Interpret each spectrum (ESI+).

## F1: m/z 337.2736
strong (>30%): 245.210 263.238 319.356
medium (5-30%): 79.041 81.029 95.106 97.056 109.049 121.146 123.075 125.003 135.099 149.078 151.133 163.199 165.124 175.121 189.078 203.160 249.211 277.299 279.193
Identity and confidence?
Ion formula probably C21H37O3+. Much of the strong signal is not assigned to this ion. Elutes at 43.6 min.

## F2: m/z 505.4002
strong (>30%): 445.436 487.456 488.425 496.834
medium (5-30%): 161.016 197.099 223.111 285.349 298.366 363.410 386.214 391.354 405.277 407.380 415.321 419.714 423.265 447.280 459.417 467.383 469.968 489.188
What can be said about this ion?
Ion formula probably C30H53N2O4+. A better scan would help confirm this. Much of the strong signal is not assigned to this ion. Elutes at 43.6 min.

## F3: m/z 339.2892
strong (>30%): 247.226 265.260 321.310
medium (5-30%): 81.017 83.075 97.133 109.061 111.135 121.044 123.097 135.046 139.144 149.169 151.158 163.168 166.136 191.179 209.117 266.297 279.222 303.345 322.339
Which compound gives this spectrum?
Composition C21H39O3+; not identified further. A better scan would help confirm this. Elutes at 43.7 min.

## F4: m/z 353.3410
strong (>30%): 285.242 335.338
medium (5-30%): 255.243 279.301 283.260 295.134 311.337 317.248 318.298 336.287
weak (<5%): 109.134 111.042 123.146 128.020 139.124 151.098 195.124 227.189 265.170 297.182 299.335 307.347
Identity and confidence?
Composition C23H45O2+; not identified further. A better scan would help confirm this. Much of the strong signal is not assigned to this ion. Elutes at 43.7 min.

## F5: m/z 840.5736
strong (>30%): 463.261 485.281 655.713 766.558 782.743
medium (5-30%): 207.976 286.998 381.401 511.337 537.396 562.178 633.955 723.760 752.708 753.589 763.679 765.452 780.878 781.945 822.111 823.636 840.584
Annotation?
Ion formula probably C46H83NO10P+. Much of the strong signal is not assigned to this ion. Elutes at 43.8 min.

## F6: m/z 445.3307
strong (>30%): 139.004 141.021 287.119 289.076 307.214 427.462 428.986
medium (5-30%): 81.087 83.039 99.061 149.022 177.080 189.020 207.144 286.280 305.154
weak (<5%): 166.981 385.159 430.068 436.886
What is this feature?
Ion formula probably C28H45O4+. A better scan would help confirm this. Much of the strong signal is not assigned to this ion. Elutes at 43.8 min.

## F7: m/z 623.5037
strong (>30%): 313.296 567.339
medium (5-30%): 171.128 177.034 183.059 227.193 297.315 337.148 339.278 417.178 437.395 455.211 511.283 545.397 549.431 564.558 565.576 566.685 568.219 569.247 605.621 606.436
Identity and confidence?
Composition C41H67O4+; not identified further. A better scan would help confirm this. Much of the strong signal is not assigned to this ion. Elutes at 43.9 min.

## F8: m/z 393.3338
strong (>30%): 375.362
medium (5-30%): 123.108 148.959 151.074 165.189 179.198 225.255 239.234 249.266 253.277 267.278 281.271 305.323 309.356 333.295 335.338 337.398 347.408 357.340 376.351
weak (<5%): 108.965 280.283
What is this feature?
Ion formula probably C25H45O3+. A better scan would help confirm this. Much of the strong signal is not assigned to this ion. Elutes at 43.9 min.

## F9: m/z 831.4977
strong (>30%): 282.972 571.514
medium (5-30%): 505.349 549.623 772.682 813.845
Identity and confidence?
Composition C41H77NaO13P+; not identified further. A better scan would help confirm this. Elutes at 43.9 min.

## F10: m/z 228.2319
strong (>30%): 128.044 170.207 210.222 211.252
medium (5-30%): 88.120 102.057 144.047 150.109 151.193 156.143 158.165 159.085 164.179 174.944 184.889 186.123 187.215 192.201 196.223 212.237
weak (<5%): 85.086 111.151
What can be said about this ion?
Neutral losses: H2O to 210.222. Fragments with one fitting formula: 158.165 C8H20N3+. Formula: undetermined. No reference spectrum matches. Elutes at 44.0 min.

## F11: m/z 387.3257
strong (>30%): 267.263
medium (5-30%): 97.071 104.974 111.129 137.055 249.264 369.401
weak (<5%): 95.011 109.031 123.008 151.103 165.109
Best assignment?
Composition C26H43O2+; not identified further. A better scan would help confirm this. Much of the strong signal is not assigned to this ion. Elutes at 44.0 min.

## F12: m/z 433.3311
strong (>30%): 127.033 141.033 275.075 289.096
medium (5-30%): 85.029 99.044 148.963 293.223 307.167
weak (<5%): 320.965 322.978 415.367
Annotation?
Fragments with one fitting formula: 99.044 C5H7O2+, 85.029 C4H5O2+. Formula: undetermined. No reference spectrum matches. Elutes at 44.1 min.

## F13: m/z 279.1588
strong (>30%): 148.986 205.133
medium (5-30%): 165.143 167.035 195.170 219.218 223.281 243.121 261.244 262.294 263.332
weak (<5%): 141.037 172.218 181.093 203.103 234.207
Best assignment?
Composition C16H23O4+; not identified further. A better scan would help confirm this. Much of the strong signal is not assigned to this ion. Elutes at 44.5 min.

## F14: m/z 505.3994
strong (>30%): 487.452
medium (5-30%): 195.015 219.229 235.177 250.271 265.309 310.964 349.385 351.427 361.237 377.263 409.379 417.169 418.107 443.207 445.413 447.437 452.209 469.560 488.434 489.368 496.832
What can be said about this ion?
Ion formula probably C30H53N2O4+. A better scan would help confirm this. Elutes at 44.5 min.

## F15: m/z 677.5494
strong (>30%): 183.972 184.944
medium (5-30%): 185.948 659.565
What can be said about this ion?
Likely inorganic or metal-containing ion. A better scan would help confirm this. Elutes at 44.8 min.

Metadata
Species: Homo sapiens
MS platform: LTQ Orbitrap Velos
Material: Calu-3 2B4 cells
Method: lipidomics, positive mode
Time: 12 hours
Treatment: MERS-CoV delta4b mutant infection
Study: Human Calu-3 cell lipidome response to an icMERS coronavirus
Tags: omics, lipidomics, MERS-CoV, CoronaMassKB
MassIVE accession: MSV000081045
